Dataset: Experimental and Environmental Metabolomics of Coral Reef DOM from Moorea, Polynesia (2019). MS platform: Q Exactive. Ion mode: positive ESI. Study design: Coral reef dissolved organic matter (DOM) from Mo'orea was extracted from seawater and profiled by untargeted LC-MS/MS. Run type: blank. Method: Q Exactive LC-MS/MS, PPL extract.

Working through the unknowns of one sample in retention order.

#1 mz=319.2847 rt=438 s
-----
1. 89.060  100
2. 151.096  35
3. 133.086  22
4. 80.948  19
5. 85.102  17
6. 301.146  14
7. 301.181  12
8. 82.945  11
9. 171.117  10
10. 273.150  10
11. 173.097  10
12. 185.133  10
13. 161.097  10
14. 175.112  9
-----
[M+H]+ of C18H38O4; a weak lead is Triethylene Glycol Monododecyl Ether, CCCCCCCCCCCCOCCOCCOCCO or something close to it. Class: Organooxygen compounds. (p = 0.58).
Structure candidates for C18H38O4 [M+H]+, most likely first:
  Triethylene Glycol Monododecyl Ether, CCCCCCCCCCCCOCCOCCOCCO 20%
  none of these 80%
Peaks:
  151.096 C6H15O4+ (loss of C12H24)
  85.102 C6H13+

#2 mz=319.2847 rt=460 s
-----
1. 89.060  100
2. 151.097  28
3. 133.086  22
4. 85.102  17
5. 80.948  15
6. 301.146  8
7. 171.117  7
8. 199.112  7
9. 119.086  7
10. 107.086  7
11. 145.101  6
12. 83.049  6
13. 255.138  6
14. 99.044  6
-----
[M+H]+ of C18H38O4; a weak lead is Triethylene Glycol Monododecyl Ether, CCCCCCCCCCCCOCCOCCOCCO or something close to it. A better scan would help confirm this. (p = 0.54).
Structure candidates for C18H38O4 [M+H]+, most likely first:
  Triethylene Glycol Monododecyl Ether, CCCCCCCCCCCCOCCOCCOCCO 19%
  none of these 81%
Peaks:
  151.097 C6H15O4+ (loss of C12H24)
  119.086 C9H11+
  107.086 C8H11+
  99.044 C5H7O2+
  85.102 C6H13+
  83.049 C5H7O+

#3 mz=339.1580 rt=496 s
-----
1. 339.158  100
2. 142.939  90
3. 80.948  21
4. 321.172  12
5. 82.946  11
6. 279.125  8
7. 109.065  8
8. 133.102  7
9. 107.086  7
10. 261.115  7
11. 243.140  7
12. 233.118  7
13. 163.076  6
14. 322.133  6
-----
Best ion formula, uncertain: C19H24NaO4+. This ion alone may not settle the call. Much of the strong signal is not assigned to this ion.

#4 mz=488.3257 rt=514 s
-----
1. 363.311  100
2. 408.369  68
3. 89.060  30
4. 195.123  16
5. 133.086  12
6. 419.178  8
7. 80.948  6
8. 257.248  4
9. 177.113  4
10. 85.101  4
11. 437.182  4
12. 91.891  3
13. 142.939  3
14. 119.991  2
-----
Mass differences fit SO3 to 408.369. By mass alone: 133.086 C6H13O3+, 89.060 C4H9O2+. Possible markers: 89.060 (polyethylene glycol unit).

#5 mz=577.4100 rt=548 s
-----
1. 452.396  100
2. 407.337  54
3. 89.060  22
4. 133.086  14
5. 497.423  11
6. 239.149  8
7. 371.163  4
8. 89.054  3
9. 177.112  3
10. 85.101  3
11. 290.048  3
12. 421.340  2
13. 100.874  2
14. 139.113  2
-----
By mass alone: 133.086 C6H13O3+, 89.060 C4H9O2+. Possible markers: 89.060 (polyethylene glycol unit).

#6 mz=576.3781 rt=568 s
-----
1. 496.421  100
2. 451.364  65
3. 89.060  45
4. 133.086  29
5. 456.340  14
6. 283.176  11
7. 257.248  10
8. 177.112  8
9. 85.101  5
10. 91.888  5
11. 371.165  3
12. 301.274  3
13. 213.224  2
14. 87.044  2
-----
Ion C26H58NO10S+, likely [M+NH4]+ of C26H54O10S; structure open. Class: Organic sulfuric acids and derivatives. A better scan would help confirm this. (p = 0.83).
Structure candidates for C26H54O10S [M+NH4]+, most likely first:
  CCCCCCCCCCCCCCOCCOCCOCCOCCOCCOCCOS(=O)(=O)O 43%
  none of these 57%
Peaks:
  451.364 C24H51O7+ (loss of C2H7NO3S)
  283.176 C12H27O7+
  257.248 C16H33O2+
  177.112 C8H17O4+
  133.086 C6H13O3+
  89.060 C4H9O2+
  85.101 C6H13+

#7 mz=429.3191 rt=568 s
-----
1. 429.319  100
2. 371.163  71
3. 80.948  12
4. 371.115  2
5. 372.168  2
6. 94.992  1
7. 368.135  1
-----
Composition C22H46NaO6+; not identified further. This ion alone may not settle the call.

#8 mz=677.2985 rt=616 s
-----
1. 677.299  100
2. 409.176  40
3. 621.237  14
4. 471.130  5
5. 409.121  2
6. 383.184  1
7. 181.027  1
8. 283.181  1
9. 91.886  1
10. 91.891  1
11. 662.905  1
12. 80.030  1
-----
Best ion formula, uncertain: C33H52NaO9P2+. This ion alone may not settle the call. (p = 0.73).
Peaks:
  677.299 C33H52NaO9P2+ (precursor)
  621.237 C29H44NaO9P2+ (loss of C4H8)
  471.130 C19H30NaO8P2+

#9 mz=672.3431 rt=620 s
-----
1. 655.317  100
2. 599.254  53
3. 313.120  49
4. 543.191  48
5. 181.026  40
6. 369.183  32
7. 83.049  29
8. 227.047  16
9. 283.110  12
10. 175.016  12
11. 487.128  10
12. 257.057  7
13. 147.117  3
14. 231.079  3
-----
Ion C33H56NO9P2+, likely [M+NH4]+ of C33H52O9P2; structure open. (p = 0.74).
Structure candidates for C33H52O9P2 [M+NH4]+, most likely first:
  CC(C)(C)c1ccc(OP(=O)(O)OCC2(CO)COP(=O)(Oc3ccc(C(C)(C)C)cc3C(C)(C)C)OC2)c(C(C)(C)C)c1 (in silico) 13%
  none of these 87%
Peaks:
  655.317 C33H53O9P2+ (loss of NH3)
  599.254 C29H45O9P2+ (loss of C4H11N)
  543.191 C25H37O9P2+ (loss of C8H19N)
  487.128 C21H29O9P2+ (loss of C12H27N)
  369.183 C19H30O5P+
  313.120 C15H22O5P+
  283.110 C14H20O4P+
  257.057 C11H14O5P+
  227.047 C10H12O4P+
  181.026 C5H10O5P+
  175.016 C6H8O4P+
  83.049 C5H7O+

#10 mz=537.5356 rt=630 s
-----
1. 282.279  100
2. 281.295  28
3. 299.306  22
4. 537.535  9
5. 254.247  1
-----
Likely N-[2-(hexadecanoylamino)ethyl]hexadecanamide, CCCCCCCCCCCCCCCC(=O)NCCNC(=O)CCCCCCCCCCCCCCC or a close isomer (C34H68N2O2, [M+H]+). Class: Fatty Acyls. (p = 0.73).
Structure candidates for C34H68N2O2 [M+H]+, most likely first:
  N-[2-(hexadecanoylamino)ethyl]hexadecanamide, CCCCCCCCCCCCCCCC(=O)NCCNC(=O)CCCCCCCCCCCCCCC 73%
  2-hexyl-N-[2-(2-hexyldecanoylamino)ethyl]decanamide, CCCCCCCCC(CCCCCC)C(=O)NCCNC(=O)C(CCCCCC)CCCCCCCC 4%
  none of these 23%
Peaks:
  537.535 C34H69N2O2+ (precursor)
  299.306 C18H39N2O+
  282.279 C18H36NO+
  281.295 C18H37N2+

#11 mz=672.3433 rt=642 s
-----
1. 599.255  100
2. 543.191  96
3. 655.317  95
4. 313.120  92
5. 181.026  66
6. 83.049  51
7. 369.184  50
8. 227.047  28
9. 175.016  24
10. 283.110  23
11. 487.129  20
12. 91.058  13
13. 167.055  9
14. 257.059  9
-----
Ion C33H56NO9P2+, likely [M+NH4]+ of C33H52O9P2; structure open. (p = 0.73).
Structure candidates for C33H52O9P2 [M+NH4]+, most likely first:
  CC(C)(C)c1ccc(OP(=O)(O)OCC2(CO)COP(=O)(Oc3ccc(C(C)(C)C)cc3C(C)(C)C)OC2)c(C(C)(C)C)c1 (in silico) 13%
  none of these 87%
Peaks:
  655.317 C33H53O9P2+ (loss of NH3)
  599.255 C29H45O9P2+ (loss of C4H11N)
  543.191 C25H37O9P2+ (loss of C8H19N)
  487.129 C21H29O9P2+ (loss of C12H27N)
  313.120 C15H22O5P+
  283.110 C14H20O4P+
  257.059 C11H14O5P+
  227.047 C10H12O4P+
  181.026 C5H10O5P+
  175.016 C6H8O4P+
  167.055 C5H11O6+
  83.049 C5H7O+

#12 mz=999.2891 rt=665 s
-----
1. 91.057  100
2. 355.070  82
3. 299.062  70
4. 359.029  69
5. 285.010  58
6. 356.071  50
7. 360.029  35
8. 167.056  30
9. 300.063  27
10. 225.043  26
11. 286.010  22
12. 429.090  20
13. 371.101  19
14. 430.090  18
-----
Likely siloxane background ion. (p = 0.95)
